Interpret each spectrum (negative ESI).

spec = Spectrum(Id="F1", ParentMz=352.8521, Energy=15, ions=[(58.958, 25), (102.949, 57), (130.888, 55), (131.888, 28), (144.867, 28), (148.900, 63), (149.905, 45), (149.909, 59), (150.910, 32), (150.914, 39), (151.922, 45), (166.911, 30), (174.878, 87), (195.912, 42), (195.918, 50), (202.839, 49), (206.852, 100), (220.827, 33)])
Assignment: Reads as inorganic or metal-containing ion. A better scan would help confirm this. Eluted at 825 s.

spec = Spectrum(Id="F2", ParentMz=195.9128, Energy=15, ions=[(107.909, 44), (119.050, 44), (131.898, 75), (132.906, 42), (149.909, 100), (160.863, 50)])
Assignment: Best ion formula, uncertain: C5HCl3NO-. Some main peaks are unassigned, so the spectrum may be mixed. Eluted at 841 s.

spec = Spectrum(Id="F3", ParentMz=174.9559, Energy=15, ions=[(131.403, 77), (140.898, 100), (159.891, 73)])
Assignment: Reads as inorganic or metal-containing ion. A better scan would help confirm this. Eluted at 847 s.

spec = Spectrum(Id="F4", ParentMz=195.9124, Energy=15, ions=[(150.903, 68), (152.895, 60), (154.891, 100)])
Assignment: Best ion formula, uncertain: C5HCl3NO-. A better scan would help confirm this. Some main peaks are unassigned, so the spectrum may be mixed. Eluted at 872 s.

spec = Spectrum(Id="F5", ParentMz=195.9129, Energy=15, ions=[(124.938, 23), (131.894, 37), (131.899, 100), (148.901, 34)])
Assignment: Reads as inorganic or metal-containing ion. Eluted at 880 s.

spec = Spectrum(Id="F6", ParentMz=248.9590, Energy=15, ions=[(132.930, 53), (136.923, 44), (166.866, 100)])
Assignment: Reads as inorganic or metal-containing ion. A better scan would help confirm this. Eluted at 889 s.

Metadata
Acquired on: Waters SYNAPT G2-S
